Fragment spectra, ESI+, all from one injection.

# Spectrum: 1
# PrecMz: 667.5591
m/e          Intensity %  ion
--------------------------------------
70.0654      24           C4H8N+
115.0867     100          C5H11N2O+
116.0706     25           C5H10NO2+
116.0889     6
133.0972     8            C5H13N2O2+
159.0766     5            C6H11N2O3+
237.2212     3
333.2902     5            C21H37N2O+
351.3008     7            C21H39N2O2+
352.2851     16           C21H38NO3+
369.3114     4            C21H41N2O3+
667.5615     53           C39H75N2O6+ (precursor)
//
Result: Ion C39H75N2O6+, likely [M+H]+ of C39H74N2O6; structure open. Class: Carboxylic acids and derivatives. Confidence 0.88. RT = 1283 s.
Possible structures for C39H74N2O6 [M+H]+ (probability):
  CCCCCCC=CCCCCCCCC(O)CC(=O)OC(CCCCCCCCCCCCC)CC(=O)NC(CCCN)C(=O)O (in silico): 11%
  something else: 89%

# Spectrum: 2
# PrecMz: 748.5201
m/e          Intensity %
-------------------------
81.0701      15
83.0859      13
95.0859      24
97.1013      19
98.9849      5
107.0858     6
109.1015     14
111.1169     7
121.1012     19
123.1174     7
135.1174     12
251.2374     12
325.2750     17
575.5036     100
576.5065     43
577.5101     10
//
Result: Low-mass fragments fit 135.1174 C10H15+, 123.1174 C9H15+, 121.1012 C9H13+, 111.1169 C8H15+, 109.1015 C8H13+, 107.0858 C8H11+, 97.1013 C7H13+, 95.0859 C7H11+, 83.0859 C6H11+, 81.0701 C6H9+. Formula: undetermined. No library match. RT = 1238 s

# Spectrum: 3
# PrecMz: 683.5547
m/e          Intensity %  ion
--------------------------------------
70.0656      23           C4H8N+
95.0856      6            C7H11+
109.1018     4
114.0552     4
115.0867     100          C5H11N2O+
116.0712     28           C5H10NO2+
116.0896     7
133.0979     9            C5H13N2O2+
141.0660     6            C6H9N2O2+
159.0770     9            C6H11N2O3+
235.2062     4
339.3012     5            C20H39N2O2+
349.2852     7            C21H37N2O2+
350.2673     6
368.2772     6
683.5575     96           C39H75N2O7+ (precursor)
//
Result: Ion C39H75N2O7+, likely [M+H]+ of C39H74N2O7; structure open. Class: Carboxylic acids and derivatives. Confidence 0.90. RT = 1265 s

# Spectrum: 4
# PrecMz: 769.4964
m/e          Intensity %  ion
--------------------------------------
95.0847      4
195.0028     100          C3H9NaO6P+
196.0051     5
769.4965     43           C40H75NaO10P+ (precursor)
//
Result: Ion C40H75NaO10P+, likely [M+Na]+ of C40H75O10P; structure open. Class: Glycerophospholipids. Confidence 0.87. RT = 1232 s

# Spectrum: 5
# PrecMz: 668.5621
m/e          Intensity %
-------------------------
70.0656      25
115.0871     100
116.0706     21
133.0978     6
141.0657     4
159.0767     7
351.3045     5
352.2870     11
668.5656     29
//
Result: Tentative composition C39H75N2O6+. What was isolated is the M+1 isotope of that ion. Confidence 0.76. RT = 1330 s

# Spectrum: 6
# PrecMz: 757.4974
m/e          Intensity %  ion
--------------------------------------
95.0858      4            C7H11+
195.0027     100          C3H9NaO6P+
757.4974     47           C39H75NaO10P+ (precursor)
//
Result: Ion C39H75NaO10P+, likely [M+Na]+ of C39H75O10P; structure open. Class: Glycerophospholipids. Confidence 0.90. RT = 1335 s

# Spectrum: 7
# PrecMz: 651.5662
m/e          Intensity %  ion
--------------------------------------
70.0655      26           C4H8N+
115.0869     100          C5H11N2O+
116.0707     18           C5H10NO2+
133.0975     5            C5H13N2O2+
159.0758     6
352.2855     12           C21H38NO3+
651.5657     82           C39H75N2O5+ (precursor)
//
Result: [M+H]+ of C39H74N2O5; a weak lead is CCCCCCCCC=CCCCCCCCCCCCC(=O)OC(CCCCC)CCCCCC(=O)NC(CCCN)C(=O)O or something close to it. Class: Carboxylic acids and derivatives. Confidence 0.53. RT = 1355 s

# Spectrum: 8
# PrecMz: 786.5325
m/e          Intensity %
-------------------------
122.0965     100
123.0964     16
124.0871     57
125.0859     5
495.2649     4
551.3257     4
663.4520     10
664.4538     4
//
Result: Low-mass fragments fit 124.0871 C6H10N3+, 122.0965 C8H12N+. Formula: undetermined. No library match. RT = 1336 s

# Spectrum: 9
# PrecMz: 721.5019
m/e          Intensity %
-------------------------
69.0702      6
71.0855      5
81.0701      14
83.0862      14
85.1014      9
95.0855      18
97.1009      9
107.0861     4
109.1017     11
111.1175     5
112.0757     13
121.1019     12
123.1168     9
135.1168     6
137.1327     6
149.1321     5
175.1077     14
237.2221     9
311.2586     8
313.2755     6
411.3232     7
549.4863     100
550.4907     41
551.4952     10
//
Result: Composition C38H74O10P+; not identified further. RT = 1215 s

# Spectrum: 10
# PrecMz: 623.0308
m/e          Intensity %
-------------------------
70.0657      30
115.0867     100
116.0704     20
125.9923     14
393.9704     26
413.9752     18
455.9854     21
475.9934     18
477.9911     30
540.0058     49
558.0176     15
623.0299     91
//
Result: Low-mass fragments fit 116.0704 C5H10NO2+, 115.0867 C5H11N2O+, 70.0657 C4H8N+. Formula: undetermined. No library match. RT = 1357 s

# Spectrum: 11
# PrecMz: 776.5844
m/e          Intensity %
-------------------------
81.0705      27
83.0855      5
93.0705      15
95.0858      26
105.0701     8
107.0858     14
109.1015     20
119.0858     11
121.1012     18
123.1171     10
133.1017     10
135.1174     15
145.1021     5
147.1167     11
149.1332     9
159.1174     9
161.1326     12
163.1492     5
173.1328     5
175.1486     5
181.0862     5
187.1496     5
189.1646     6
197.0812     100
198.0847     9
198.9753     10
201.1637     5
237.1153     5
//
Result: Low-mass fragments fit 163.1492 C12H19+, 161.1326 C12H17+, 159.1174 C12H15+, 149.1332 C11H17+, 147.1167 C11H15+, 135.1174 C10H15+, 133.1017 C10H13+, 123.1171 C9H15+, 121.1012 C9H13+, 119.0858 C9H11+, 109.1015 C8H13+, 107.0858 C8H11+, 105.0701 C8H9+, 95.0858 C7H11+, 93.0705 C7H9+, 81.0705 C6H9+. Formula: undetermined. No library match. RT = 1294 s

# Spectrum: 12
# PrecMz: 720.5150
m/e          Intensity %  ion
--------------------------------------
69.0702      5            C5H9+
71.0863      8            C5H11+
81.0704      15           C6H9+
83.0864      13           C6H11+
85.1019      9            C6H13+
95.0858      29           C7H11+
97.1018      14           C7H13+
98.9837      3            H4O4P+
99.1175      4            C7H15+
109.1012     20           C8H13+
111.1173     5            C8H15+
123.1169     12           C9H15+
135.1172     5            C10H15+
137.1329     5            C10H17+
151.1476     4            C11H19+
155.0105     5            C3H8O5P+
233.2276     4            C17H29+
239.2373     21           C16H31O+
257.2484     8            C16H33O2+
282.2785     7
313.2730     26
314.2776     4
325.2723     3
341.2696     11           C20H37O4+
579.4970     69
580.5013     25
581.5038     4
720.5151     100          C38H75NO9P+ (precursor)
//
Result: Tentative composition C38H75NO9P+. Confidence 0.57. RT = 1367 s

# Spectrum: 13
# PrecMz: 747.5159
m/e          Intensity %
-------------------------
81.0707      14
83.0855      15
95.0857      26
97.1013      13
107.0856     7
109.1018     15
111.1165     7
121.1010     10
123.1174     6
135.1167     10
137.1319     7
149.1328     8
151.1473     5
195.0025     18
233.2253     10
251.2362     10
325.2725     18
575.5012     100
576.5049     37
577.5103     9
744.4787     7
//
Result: Composition C40H76O10P+; not identified further. RT = 1244 s

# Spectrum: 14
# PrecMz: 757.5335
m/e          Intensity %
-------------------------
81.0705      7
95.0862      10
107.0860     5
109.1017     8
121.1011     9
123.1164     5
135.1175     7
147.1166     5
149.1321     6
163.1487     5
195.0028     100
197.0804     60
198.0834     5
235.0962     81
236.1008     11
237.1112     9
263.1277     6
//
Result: Low-mass fragments fit 135.1175 C10H15+, 123.1164 C9H15+, 121.1011 C9H13+, 109.1017 C8H13+, 107.0860 C8H11+, 95.0862 C7H11+, 81.0705 C6H9+. Formula: undetermined. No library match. RT = 1254 s

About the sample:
Sample origin: Burkholderia cenocepacia
Acquired on: impact II
Preparation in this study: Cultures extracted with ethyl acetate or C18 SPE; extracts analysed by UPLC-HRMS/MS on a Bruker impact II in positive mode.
Strain: J2315
Method: positive mode, impact II
Extract: ethyl acetate
Medium: M9 minimal medium
Data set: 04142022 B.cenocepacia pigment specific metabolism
